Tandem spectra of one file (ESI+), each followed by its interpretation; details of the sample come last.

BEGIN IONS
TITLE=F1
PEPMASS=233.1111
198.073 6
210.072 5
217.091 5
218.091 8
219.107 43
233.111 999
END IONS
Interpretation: Precursor loses H2O + NH3 to 198.073. Candidate ion formulas, none certain: C13H17N2S+, score 0.25. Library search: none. RT 4.5 min.

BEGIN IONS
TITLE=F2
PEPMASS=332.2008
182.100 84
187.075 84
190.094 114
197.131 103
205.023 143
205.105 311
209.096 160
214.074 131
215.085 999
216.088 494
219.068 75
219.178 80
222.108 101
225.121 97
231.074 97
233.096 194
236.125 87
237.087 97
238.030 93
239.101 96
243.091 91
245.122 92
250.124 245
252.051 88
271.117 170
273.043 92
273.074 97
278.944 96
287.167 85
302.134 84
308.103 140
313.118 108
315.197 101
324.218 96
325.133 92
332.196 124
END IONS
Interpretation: Tentative composition C23H26NO+. RT 4.5 min.

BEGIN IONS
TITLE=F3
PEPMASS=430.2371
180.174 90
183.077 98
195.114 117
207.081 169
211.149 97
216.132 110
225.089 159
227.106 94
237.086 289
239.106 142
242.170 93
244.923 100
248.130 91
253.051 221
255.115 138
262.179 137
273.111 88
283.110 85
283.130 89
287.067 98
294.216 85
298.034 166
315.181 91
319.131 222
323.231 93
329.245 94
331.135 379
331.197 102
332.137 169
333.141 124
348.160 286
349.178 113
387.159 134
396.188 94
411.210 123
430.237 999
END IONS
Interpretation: Tentative composition C28H32NO3+. Another ion of the same compound would help confirm this. RT 4.7 min.

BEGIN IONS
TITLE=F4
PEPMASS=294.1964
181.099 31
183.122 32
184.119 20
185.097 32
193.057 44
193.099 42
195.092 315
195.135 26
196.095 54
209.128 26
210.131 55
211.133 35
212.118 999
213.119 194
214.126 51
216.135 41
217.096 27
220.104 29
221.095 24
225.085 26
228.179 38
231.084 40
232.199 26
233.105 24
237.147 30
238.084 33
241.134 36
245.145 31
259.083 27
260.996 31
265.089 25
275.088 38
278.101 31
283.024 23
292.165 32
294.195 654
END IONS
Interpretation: Candidate ion formulas, none certain: C19H24N3+, score 0.14. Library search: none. RT 4.7 min.

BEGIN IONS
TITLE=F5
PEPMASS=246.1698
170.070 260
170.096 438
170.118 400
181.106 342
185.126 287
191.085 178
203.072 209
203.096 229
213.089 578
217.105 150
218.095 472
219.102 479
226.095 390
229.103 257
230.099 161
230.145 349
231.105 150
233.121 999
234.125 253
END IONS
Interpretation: No confident formula. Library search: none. RT 4.9 min.

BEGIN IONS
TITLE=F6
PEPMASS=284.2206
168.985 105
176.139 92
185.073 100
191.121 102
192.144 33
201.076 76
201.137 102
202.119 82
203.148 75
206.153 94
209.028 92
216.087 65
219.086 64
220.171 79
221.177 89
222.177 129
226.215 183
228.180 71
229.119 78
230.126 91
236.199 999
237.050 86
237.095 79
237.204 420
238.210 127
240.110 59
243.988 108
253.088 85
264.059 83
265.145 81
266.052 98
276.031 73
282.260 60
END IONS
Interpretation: Tentative composition C16H30NO3+. A better scan would help confirm this. RT 5.0 min.

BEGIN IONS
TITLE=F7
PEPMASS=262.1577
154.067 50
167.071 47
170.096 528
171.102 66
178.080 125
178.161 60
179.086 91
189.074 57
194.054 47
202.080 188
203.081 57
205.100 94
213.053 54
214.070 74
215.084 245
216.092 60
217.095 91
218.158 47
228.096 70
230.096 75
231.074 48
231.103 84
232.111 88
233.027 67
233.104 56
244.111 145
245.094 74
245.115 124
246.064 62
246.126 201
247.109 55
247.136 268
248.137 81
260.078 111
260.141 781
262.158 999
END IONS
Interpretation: Tentative composition C19H20N+. A better scan would help confirm this. RT 5.2 min.

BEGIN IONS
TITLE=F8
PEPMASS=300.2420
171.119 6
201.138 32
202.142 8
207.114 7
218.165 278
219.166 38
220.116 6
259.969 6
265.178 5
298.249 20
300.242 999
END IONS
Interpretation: Tentative composition C19H30N3+. RT 5.3 min.
Chance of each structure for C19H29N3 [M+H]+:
1,2-dicyclohexyl-3-phenylguanidine, c1ccc(NC(=NC2CCCCC2)NC2CCCCC2)cc1 (0.15)
not listed (0.85)
Peak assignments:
201.138 = C13H17N2+ loss of C6H13N
218.165 = C13H20N3+ loss of C6H10
300.242 = precursor

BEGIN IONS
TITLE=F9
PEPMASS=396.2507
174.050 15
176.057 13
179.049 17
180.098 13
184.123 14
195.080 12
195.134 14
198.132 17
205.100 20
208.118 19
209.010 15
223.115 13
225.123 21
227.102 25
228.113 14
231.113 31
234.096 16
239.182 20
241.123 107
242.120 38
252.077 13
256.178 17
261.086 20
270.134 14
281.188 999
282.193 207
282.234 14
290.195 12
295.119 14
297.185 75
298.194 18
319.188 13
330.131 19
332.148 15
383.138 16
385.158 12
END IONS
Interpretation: Tentative composition C25H34NO3+. A better scan would help confirm this. RT 5.5 min.

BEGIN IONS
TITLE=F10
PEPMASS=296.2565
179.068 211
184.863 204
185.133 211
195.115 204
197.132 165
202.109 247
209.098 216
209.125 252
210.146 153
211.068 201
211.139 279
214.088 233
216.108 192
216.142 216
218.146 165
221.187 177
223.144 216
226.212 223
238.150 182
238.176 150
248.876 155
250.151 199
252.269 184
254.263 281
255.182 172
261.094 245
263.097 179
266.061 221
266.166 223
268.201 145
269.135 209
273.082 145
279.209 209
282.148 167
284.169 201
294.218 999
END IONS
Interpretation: Tentative composition C18H34NO2+. A better scan would help confirm this. Some main peaks are unassigned, so the spectrum may be mixed. RT 5.6 min.

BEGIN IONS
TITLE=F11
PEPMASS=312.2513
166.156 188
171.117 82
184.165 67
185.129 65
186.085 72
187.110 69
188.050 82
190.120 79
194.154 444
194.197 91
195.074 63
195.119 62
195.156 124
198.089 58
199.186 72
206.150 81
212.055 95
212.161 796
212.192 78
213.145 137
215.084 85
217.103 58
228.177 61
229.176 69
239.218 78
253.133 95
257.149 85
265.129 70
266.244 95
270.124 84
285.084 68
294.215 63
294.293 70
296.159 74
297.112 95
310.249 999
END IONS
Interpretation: No confident formula. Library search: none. RT 5.7 min.

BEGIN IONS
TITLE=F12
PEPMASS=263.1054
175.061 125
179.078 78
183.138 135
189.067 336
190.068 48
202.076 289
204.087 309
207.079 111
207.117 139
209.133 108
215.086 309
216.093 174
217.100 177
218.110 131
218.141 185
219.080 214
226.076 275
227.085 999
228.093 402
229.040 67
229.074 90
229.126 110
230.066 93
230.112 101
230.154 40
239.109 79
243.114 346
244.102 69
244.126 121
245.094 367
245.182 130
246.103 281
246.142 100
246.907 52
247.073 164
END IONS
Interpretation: Tentative composition C18H15O2+. The call may need more than this one scan. RT 5.8 min.

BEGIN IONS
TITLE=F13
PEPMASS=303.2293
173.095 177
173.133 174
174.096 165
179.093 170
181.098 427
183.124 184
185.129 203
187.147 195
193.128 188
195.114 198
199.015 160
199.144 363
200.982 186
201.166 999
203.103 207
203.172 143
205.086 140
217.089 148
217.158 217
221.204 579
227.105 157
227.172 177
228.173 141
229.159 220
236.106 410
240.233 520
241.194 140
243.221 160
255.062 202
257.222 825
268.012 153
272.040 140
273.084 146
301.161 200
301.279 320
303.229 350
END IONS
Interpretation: Tentative composition C18H32NaO2+. May be an in-source fragment. Some main peaks are unassigned, so the spectrum may be mixed. RT 5.9 min.

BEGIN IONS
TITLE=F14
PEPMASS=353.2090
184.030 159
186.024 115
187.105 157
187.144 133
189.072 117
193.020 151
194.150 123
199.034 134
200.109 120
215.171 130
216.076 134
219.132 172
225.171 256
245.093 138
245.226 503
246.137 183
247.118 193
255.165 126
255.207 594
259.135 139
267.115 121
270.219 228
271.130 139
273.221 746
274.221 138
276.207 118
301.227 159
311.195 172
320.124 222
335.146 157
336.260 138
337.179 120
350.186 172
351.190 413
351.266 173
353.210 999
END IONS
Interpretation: Tentative composition C21H30NaO3+. Another ion of the same compound would help confirm this. RT 5.9 min.

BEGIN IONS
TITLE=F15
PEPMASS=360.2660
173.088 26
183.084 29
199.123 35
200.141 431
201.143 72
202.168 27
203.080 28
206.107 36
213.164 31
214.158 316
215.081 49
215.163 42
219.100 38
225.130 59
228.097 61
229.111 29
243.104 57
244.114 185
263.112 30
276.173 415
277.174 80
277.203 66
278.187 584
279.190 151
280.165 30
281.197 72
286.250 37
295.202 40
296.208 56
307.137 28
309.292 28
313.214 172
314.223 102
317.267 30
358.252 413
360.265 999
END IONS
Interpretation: Candidate ion formulas, none certain: C19H39NO3P+, score 0.09. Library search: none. RT 6.0 min.

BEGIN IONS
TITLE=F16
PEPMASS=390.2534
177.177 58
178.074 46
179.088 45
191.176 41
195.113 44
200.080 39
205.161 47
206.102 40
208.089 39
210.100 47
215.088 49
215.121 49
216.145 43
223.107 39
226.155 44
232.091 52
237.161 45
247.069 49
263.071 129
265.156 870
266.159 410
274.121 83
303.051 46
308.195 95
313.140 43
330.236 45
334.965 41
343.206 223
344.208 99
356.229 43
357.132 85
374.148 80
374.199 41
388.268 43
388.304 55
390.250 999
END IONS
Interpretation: Tentative composition C25H32N3O+. RT 6.1 min.

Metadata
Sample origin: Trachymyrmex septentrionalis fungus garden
Instrument: maXis
Material: fungus garden
Extract: dichloromethane/methanol
Method: C18 reversed phase, ESI, maXis Q-TOF
Title: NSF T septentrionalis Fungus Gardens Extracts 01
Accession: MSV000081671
